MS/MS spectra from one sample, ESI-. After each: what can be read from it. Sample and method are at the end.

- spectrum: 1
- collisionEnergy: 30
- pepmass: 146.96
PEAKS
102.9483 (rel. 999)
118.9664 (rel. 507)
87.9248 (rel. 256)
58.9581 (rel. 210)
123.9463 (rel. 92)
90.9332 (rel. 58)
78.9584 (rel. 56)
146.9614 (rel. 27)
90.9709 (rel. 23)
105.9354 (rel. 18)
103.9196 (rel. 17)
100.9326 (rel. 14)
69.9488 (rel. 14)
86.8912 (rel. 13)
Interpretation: Reads as inorganic or metal-containing ion. Confidence 0.80. The spectrum may be mixed. Eluted at 604 s.

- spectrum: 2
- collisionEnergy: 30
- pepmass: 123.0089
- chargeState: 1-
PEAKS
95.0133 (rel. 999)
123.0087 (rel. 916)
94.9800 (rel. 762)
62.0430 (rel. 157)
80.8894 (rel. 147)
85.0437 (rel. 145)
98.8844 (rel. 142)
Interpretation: Low-mass fragments fit 95.0133 C5H3O2-. Formula: undetermined. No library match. The spectrum may be mixed. Eluted at 604 s.

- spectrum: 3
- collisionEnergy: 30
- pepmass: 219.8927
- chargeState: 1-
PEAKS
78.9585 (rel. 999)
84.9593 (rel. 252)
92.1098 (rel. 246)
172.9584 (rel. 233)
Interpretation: Reads as inorganic or metal-containing ion. Confidence 0.65. Eluted at 605 s.

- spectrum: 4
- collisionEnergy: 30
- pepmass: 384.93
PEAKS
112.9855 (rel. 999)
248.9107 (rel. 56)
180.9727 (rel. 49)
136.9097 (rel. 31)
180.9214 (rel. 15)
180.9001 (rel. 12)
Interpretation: Reads as inorganic or metal-containing ion. Confidence 0.80. Eluted at 605 s.

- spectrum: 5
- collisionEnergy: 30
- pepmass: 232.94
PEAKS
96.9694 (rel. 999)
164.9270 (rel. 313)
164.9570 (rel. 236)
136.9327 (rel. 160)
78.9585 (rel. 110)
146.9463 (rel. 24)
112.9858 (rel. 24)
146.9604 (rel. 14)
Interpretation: Reads as inorganic or metal-containing ion. Confidence 0.80. Eluted at 605 s.

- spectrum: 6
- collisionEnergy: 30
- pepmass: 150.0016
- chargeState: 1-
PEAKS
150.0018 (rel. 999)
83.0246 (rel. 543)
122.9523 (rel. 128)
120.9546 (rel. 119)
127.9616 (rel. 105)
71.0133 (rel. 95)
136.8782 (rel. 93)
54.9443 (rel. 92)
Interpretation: Formula: undetermined. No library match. Eluted at 605 s.

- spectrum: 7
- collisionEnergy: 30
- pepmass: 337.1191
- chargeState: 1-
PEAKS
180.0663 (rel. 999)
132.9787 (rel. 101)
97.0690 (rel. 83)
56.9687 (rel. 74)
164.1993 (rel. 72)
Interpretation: Formula: undetermined. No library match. Eluted at 606 s.

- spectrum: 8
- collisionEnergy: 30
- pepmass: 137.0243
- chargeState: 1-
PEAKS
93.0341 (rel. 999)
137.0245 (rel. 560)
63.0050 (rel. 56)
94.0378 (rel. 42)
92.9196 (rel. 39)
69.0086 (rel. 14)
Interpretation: Low-mass fragments fit 93.0341 C6H5O-. Formula: undetermined. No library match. Eluted at 607 s.

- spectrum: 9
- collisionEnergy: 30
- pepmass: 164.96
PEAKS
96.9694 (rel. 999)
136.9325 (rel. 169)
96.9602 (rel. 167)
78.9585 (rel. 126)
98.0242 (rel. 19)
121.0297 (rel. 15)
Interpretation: Reads as inorganic or metal-containing ion. Confidence 0.80. Eluted at 608 s.

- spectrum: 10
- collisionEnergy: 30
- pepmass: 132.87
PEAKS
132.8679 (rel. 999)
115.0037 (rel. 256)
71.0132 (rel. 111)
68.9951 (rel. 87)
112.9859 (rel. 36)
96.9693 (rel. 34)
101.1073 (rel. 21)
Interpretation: Formula: undetermined. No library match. Eluted at 608 s.

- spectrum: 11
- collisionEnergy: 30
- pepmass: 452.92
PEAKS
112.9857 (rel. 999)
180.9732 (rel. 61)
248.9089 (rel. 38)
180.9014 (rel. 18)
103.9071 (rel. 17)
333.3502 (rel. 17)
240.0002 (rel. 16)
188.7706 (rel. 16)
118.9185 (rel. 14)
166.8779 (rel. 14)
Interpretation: Reads as inorganic or metal-containing ion. Confidence 0.80. Eluted at 609 s.

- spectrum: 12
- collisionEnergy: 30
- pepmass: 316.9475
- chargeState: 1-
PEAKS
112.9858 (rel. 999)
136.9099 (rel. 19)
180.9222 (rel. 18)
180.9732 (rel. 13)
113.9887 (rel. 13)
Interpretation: Reads as inorganic or metal-containing ion. Confidence 0.80. Eluted at 610 s.

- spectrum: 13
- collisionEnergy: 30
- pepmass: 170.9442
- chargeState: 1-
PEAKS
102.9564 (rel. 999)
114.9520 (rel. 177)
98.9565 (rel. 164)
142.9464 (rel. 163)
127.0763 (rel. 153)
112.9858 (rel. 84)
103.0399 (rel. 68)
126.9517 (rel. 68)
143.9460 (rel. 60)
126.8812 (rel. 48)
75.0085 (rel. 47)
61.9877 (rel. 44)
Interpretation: Reads as inorganic or metal-containing ion. Confidence 0.80. Eluted at 612 s.

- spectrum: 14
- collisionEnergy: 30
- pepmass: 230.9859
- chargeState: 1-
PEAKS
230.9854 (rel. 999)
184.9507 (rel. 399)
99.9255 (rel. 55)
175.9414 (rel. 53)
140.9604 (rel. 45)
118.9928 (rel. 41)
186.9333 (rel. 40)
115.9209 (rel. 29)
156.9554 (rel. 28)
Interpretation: Reads as inorganic or metal-containing ion. Confidence 0.80. Eluted at 612 s.

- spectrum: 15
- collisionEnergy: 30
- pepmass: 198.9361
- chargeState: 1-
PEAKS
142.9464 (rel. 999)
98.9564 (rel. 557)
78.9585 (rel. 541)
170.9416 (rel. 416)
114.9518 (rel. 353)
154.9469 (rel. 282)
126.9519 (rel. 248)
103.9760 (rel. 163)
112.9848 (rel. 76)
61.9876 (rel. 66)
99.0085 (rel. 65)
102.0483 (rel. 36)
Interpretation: Reads as inorganic or metal-containing ion. Confidence 0.80. Eluted at 612 s.

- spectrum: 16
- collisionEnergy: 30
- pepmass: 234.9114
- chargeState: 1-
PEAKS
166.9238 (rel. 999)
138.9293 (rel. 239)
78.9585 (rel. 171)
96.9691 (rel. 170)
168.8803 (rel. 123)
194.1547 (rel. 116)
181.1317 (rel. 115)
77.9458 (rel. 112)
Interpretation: Reads as inorganic or metal-containing ion. Confidence 0.65. Eluted at 613 s.

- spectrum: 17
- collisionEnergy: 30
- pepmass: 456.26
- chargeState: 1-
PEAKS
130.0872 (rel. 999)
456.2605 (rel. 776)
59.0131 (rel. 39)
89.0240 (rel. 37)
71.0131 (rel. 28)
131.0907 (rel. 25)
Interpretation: Low-mass fragments fit 130.0872 C6H12NO2-. Formula: undetermined. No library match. Eluted at 618 s.

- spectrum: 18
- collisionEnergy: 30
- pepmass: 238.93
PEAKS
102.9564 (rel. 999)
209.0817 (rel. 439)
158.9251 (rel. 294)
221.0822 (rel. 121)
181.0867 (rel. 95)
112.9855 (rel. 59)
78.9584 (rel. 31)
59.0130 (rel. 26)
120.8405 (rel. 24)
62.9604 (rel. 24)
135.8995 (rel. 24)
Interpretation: Reads as inorganic or metal-containing ion. Confidence 0.80. The spectrum may be mixed. Eluted at 619 s.

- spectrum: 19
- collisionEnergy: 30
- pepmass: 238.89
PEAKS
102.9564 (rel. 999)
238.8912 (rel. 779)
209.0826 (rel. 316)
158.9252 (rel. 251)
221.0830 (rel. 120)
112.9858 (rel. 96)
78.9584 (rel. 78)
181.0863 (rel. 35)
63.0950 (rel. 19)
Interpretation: Reads as inorganic or metal-containing ion. Confidence 0.80. The spectrum may be mixed. Eluted at 620 s.

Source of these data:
Organism: Zea mays
MS platform: Thermo Q Exactive Orbitrap
Sample metadata: method: negative mode; treatment: control temperature (normal day / normal night); material: Maize kernel; time: 16 days after pollination; chromatography: Reversed phase; ACE Excel 2 C18-PFP (100 x 2.1mm, 2um)
Data set: 2014 Biotron Experiment Metabolites
